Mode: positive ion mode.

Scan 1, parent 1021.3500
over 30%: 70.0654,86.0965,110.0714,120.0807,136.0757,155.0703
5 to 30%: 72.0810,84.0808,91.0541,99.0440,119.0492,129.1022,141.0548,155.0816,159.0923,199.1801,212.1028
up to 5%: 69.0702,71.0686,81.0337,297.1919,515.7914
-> Fragments with one fitting formula: 155.0816 C7H11N2O2+, 155.0703 C8H11O3+, 141.0548 C7H9O3+, 136.0757 C8H10NO+, 129.1022 C6H13N2O+, 120.0807 C8H10N+, 99.0440 C5H7O2+, 91.0541 C7H7+, 86.0965 C5H12N+, 84.0808 C5H10N+, 72.0810 C4H10N+, 70.0654 C4H8N+. tR 5.1 min.

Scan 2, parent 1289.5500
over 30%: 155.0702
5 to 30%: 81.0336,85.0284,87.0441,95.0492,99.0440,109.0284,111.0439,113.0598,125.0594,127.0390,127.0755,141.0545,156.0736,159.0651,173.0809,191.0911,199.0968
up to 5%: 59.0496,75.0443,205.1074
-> Fragments with one fitting formula: 155.0702 C8H11O3+, 141.0545 C7H9O3+, 127.0755 C7H11O2+, 127.0390 C6H7O3+, 113.0598 C6H9O2+, 109.0284 C6H5O2+, 99.0440 C5H7O2+, 95.0492 C6H7O+, 87.0441 C4H7O2+, 85.0284 C4H5O2+, 81.0336 C5H5O+. tR 5.1 min.

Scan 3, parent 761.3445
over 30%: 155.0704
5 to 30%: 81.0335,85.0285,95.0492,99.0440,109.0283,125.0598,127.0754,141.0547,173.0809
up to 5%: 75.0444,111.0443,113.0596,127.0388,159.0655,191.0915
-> Fragments with one fitting formula: 155.0704 C8H11O3+, 141.0547 C7H9O3+, 127.0754 C7H11O2+, 125.0598 C7H9O2+, 109.0283 C6H5O2+, 99.0440 C5H7O2+, 95.0492 C6H7O+, 85.0285 C4H5O2+, 81.0335 C5H5O+. tR 5.1 min.

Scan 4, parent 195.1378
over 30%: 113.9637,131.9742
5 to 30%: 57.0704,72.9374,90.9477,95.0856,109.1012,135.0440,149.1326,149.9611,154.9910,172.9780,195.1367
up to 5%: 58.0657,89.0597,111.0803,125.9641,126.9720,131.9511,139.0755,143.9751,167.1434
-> Tentative composition C12H19O2+. Much of the strong signal is not assigned to this ion. tR 5.1 min.

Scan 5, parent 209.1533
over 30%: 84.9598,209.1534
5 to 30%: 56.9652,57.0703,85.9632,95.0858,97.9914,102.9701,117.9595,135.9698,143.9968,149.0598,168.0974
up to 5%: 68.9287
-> Tentative composition C13H21O2+. This spectrum alone may not be enough to confirm it. Much of the strong signal is not assigned to this ion. tR 5.1 min.

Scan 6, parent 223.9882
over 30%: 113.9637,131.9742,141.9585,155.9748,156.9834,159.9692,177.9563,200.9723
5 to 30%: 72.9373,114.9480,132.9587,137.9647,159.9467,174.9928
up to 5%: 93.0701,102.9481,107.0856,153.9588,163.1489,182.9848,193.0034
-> Likely inorganic or metal-containing ion. Confidence 0.80. tR 5.1 min.

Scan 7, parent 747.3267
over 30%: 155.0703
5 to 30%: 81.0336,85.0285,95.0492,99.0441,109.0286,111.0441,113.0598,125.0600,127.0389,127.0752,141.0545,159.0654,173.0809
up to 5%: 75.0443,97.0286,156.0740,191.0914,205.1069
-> Tentative composition C31H55O20+. This ion alone may not settle the call. Confidence 0.67. tR 5.1 min.
Annotated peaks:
- 191.0914 C8H15O5+
- 173.0809 C8H13O4+
- 159.0654 C7H11O4+
- 155.0703 C8H11O3+
- 141.0545 C7H9O3+
- 127.0752 C7H11O2+
- 127.0389 C6H7O3+
- 125.0600 C7H9O2+
- 113.0598 C6H9O2+
- 111.0441 C6H7O2+
- 109.0286 C6H5O2+
- 99.0441 C5H7O2+
- 95.0492 C6H7O+
- 85.0285 C4H5O2+
- 81.0336 C5H5O+
- 75.0443 C3H7O2+

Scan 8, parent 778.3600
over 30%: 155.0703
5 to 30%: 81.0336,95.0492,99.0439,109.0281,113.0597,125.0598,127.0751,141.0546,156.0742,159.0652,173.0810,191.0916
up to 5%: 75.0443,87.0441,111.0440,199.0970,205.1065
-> Fragments with one fitting formula: 155.0703 C8H11O3+, 141.0546 C7H9O3+, 125.0598 C7H9O2+, 113.0597 C6H9O2+, 99.0439 C5H7O2+, 95.0492 C6H7O+, 81.0336 C5H5O+. tR 5.1 min.

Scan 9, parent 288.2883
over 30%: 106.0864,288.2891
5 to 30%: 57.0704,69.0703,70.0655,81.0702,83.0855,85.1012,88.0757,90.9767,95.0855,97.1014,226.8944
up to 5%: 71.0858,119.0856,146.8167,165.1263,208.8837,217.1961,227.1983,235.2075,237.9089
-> The ion is C17H38NO2+. A better scan would help confirm this. Confidence 0.93. tR 5.2 min.
Annotated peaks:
- 288.2891 precursor
- 97.1014 C7H13+ loss of C10H25NO2
- 95.0855 C7H11+ loss of C10H27NO2
- 85.1012 C6H13+
- 83.0855 C6H11+
- 81.0702 C6H9+
- 71.0858 C5H11+
- 69.0703 C5H9+
- 57.0704 C4H9+

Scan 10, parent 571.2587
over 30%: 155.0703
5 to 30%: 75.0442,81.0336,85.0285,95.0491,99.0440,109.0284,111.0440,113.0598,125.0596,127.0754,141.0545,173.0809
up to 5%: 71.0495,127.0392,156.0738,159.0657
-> Tentative composition C24H43O15+. Confidence 0.82. tR 5.2 min.
Annotated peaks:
- 173.0809 C8H13O4+
- 159.0657 C7H11O4+
- 155.0703 C8H11O3+
- 141.0545 C7H9O3+
- 127.0754 C7H11O2+
- 125.0596 C7H9O2+
- 113.0598 C6H9O2+
- 111.0440 C6H7O2+
- 109.0284 C6H5O2+
- 99.0440 C5H7O2+
- 95.0491 C6H7O+
- 85.0285 C4H5O2+
- 81.0336 C5H5O+
- 75.0442 C3H7O2+

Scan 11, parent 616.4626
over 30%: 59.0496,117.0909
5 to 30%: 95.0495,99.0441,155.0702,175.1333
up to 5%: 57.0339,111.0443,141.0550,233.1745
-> Likely PPG (10), CC(O)COC(C)COC(C)COC(C)COC(C)COC(C)COC(C)COC(C)COC(C)COC(C)CO (C30H62O11, [M+NH4]+). Class: Organooxygen compounds. Confidence 0.78. tR 5.2 min.
Annotated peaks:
- 175.1333 C9H19O3+
- 155.0702 C8H11O3+
- 117.0909 C6H13O2+
- 99.0441 C5H7O2+
- 95.0495 C6H7O+
- 59.0496 C3H7O+
Possible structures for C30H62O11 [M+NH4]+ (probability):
- PPG (10), CC(O)COC(C)COC(C)COC(C)COC(C)COC(C)COC(C)COC(C)COC(C)COC(C)CO 0.78
- CC(O)COC(C)COC(C)COC(C)COC(C)COCC(C)OCC(C)OCC(C)OCC(C)OCC(C)O 0.06
- other 0.16

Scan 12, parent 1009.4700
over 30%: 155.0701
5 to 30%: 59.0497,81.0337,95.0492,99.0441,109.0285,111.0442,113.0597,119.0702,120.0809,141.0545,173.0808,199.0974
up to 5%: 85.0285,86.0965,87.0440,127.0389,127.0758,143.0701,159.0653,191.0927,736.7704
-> Fragments with one fitting formula: 155.0701 C8H11O3+, 141.0545 C7H9O3+, 120.0809 C8H10N+, 119.0702 C5H11O3+, 113.0597 C6H9O2+, 111.0442 C6H7O2+, 109.0285 C6H5O2+, 99.0441 C5H7O2+, 95.0492 C6H7O+, 81.0337 C5H5O+, 59.0497 C3H7O+. tR 5.2 min.

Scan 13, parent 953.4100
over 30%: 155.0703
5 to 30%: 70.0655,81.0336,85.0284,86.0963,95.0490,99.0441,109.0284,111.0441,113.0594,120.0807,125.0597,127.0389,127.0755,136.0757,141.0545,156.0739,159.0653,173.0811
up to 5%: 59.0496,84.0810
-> Fragments with one fitting formula: 155.0703 C8H11O3+, 141.0545 C7H9O3+, 136.0757 C8H10NO+, 127.0755 C7H11O2+, 127.0389 C6H7O3+, 125.0597 C7H9O2+, 120.0807 C8H10N+, 111.0441 C6H7O2+, 109.0284 C6H5O2+, 99.0441 C5H7O2+, 95.0490 C6H7O+, 86.0963 C5H12N+, 85.0284 C4H5O2+, 81.0336 C5H5O+, 70.0655 C4H8N+. tR 5.2 min.

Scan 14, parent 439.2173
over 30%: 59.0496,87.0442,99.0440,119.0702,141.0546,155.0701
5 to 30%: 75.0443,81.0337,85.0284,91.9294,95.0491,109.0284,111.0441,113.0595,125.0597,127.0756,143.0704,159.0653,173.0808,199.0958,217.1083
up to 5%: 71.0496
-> Tentative composition C19H35O11+. Confidence 0.81. tR 5.2 min.
Annotated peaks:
- 199.0958 C10H15O4+
- 173.0808 C8H13O4+
- 159.0653 C7H11O4+
- 155.0701 C8H11O3+
- 143.0704 C7H11O3+
- 141.0546 C7H9O3+
- 127.0756 C7H11O2+
- 125.0597 C7H9O2+
- 119.0702 C5H11O3+
- 113.0595 C6H9O2+
- 111.0441 C6H7O2+
- 109.0284 C6H5O2+
- 99.0440 C5H7O2+
- 95.0491 C6H7O+
- 87.0442 C4H7O2+
- 85.0284 C4H5O2+
- 81.0337 C5H5O+
- 75.0443 C3H7O2+
- 71.0496 C4H7O+
- 59.0496 C3H7O+

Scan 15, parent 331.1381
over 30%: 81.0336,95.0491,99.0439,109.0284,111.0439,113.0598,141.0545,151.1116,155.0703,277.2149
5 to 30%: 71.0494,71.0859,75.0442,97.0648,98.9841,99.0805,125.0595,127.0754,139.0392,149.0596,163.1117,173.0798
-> Tentative composition C15H23O8+. Confidence 0.59. tR 5.2 min.
Annotated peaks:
- 173.0798 C8H13O4+ loss of C7H10O4
- 163.1117 C11H15O+ loss of C4H8O7
- 155.0703 C8H11O3+ loss of C7H12O5
- 151.1116 C10H15O+ loss of C5H8O7
- 149.0596 C9H9O2+ loss of C6H14O6
- 141.0545 C7H9O3+ loss of C8H14O5
- 139.0392 C7H7O3+ loss of C8H16O5
- 127.0754 C7H11O2+
- 125.0595 C7H9O2+
- 113.0598 C6H9O2+
- 111.0439 C6H7O2+
- 109.0284 C6H5O2+
- 99.0805 C6H11O+
- 99.0439 C5H7O2+
- 97.0648 C6H9O+
- 95.0491 C6H7O+
- 81.0336 C5H5O+
- 75.0442 C3H7O2+
- 71.0859 C5H11+
- 71.0494 C4H7O+

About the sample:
Species: Homo sapiens
Acquired on: Q Exactive
Preparation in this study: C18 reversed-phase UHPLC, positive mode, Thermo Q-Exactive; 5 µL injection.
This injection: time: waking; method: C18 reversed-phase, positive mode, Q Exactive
Data set: SEED - - part 1 Jan 2018
